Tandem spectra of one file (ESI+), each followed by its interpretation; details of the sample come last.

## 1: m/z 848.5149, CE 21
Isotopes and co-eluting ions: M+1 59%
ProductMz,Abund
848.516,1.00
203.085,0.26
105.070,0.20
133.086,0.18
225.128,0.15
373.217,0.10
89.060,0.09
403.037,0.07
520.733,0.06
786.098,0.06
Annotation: Best ion formula, uncertain: C46H74NO13+. A better scan would help confirm this. Confidence 0.82. RT = 1600 s.
Assigned peaks: 105.070 = C8H9+; 203.085 = C16H11+; 225.128 = C16H17O+; 403.037 = C14H13NO13+•; 848.516 = precursor

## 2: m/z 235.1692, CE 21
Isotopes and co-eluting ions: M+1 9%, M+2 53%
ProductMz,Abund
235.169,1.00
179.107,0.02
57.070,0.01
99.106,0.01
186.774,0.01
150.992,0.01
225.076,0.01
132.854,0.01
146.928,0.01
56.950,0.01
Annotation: [M+H]+ of C15H22O2; best candidate, uncertain: 3,5-Ditert-butyl-4-hydroxybenzaldehyde, CC(C)(C)c1cc(C=O)cc(C(C)(C)C)c1O. RT = 1597 s

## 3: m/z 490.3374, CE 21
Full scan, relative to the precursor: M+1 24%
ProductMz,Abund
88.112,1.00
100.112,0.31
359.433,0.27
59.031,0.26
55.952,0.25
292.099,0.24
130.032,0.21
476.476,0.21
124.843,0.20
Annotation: Tentative formulas, best first: C25H48NO8+ (score 0.11, explains 32%). RT = 1599 s

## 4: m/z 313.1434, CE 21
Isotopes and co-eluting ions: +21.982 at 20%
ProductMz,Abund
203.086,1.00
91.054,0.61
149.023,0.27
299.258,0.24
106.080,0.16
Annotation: Ion C19H21O4+, likely [M+H]+ of C19H20O4; structure open. Confidence 0.87. RT = 1600 s.
Assigned peaks: 91.054 = C7H7+; 149.023 = C8H5O3+ loss of C11H16O; 203.086 = C16H11+ loss of C3H10O4

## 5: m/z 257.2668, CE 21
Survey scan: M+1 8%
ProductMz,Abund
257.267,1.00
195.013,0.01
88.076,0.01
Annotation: Best ion formula, uncertain: C16H34NO+. The selected precursor is its M+1 isotope peak. RT = 1602 s

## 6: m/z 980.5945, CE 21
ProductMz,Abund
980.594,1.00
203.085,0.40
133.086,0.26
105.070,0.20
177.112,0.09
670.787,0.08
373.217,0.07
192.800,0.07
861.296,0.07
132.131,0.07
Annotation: No confident match or formula. RT = 1598 s

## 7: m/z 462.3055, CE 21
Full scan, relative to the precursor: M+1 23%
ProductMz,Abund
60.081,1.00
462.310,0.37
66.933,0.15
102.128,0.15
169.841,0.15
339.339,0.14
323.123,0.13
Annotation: Tentative formulas, best first: C23H44NO8+ (score 0.23, explains 48%). RT = 1599 s

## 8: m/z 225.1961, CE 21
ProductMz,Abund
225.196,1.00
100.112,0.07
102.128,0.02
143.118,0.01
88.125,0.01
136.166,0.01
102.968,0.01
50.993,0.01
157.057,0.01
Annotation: [M+H]+ of C13H24N2O, probably Dicyclohexylurea, O=C(NC1CCCCC1)NC1CCCCC1. Class: Organic carbonic acids and derivatives. Confidence 0.89. RT = 1598 s.
Possible structures for C13H24N2O [M+H]+ (probability): 89% Dicyclohexylurea, O=C(NC1CCCCC1)NC1CCCCC1; 11% none of these
Assigned peaks: 100.112 = C6H14N+ loss of C7H11NO; 102.128 = C6H16N+ loss of C7H9NO; 143.118 = C7H15N2O+ loss of C6H10; 225.196 = precursor

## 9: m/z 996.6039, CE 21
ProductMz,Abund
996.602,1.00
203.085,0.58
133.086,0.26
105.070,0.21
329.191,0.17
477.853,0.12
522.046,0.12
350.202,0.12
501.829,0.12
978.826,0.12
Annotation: Unassigned. RT = 1597 s

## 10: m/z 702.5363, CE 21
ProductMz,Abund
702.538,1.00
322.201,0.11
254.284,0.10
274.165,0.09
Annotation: Best ion formula, uncertain: C35H76NO12+. A better scan would help confirm this. Confidence 0.72. RT = 1599 s.
Assigned peaks: 254.284 = C17H36N+; 274.165 = C13H24NO5+; 322.201 = C18H28NO4+; 702.538 = precursor

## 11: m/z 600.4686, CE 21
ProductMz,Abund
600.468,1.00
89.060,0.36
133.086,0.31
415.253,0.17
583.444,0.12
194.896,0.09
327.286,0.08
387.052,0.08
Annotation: Likely Polidocanol, CCCCCCCCCCCCOCCOCCOCCOCCOCCOCCOCCOCCOCCO or a close isomer (C30H62O10, [M+NH4]+). Confidence 0.81. RT = 1602 s.
Possible structures for C30H62O10 [M+NH4]+ (probability): 81% Polidocanol, CCCCCCCCCCCCOCCOCCOCCOCCOCCOCCOCCOCCOCCO; 19% none of these
Assigned peaks: 89.060 = C4H9O2+; 133.086 = C6H13O3+; 415.253 = C18H39O10+ loss of C12H27N; 600.468 = precursor

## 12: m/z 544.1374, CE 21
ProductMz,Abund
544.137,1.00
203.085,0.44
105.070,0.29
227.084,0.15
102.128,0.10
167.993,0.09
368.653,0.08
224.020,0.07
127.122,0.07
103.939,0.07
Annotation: Unknown. RT = 1597 s

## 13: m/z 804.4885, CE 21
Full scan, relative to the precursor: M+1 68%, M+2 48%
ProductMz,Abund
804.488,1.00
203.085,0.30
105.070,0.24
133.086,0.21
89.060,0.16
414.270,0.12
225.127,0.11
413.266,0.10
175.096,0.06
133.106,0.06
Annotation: Unknown. RT = 1599 s

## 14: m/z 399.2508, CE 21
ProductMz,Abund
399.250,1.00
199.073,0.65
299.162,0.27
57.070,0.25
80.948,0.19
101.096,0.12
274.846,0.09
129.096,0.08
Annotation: Likely Tri(butoxyethyl)phosphate, CCCCOCCOP(=O)(OCCOCCCC)OCCOCCCC or a close isomer (C18H39O7P, [M+H]+). Class: Organic phosphoric acids and derivatives. Confidence 0.88. RT = 1602 s.
Possible structures for C18H39O7P [M+H]+ (probability): 44% Tri(butoxyethyl)phosphate, CCCCOCCOP(=O)(OCCOCCCC)OCCOCCCC; 56% none of these
Assigned peaks: 57.070 = C4H9+; 101.096 = C6H13O+; 199.073 = C6H16O5P+; 299.162 = C12H28O6P+ loss of C6H12O; 399.250 = precursor

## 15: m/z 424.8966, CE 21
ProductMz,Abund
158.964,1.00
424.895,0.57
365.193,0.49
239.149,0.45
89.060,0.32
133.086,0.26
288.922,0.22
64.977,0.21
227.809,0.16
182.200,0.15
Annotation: No annotation. The spectrum may be mixed. RT = 1602 s

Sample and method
Source: Homo sapiens; human cytomegalovirus
Acquired on: Thermo Orbitrap Exploris 240
Time: 72 hours post infection
Method: positive mode, reversed phase C18
Strain: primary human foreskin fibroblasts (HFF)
Treatment: HCMV infection with vehicle (water)
Material: cultured primary fibroblast cells
Sample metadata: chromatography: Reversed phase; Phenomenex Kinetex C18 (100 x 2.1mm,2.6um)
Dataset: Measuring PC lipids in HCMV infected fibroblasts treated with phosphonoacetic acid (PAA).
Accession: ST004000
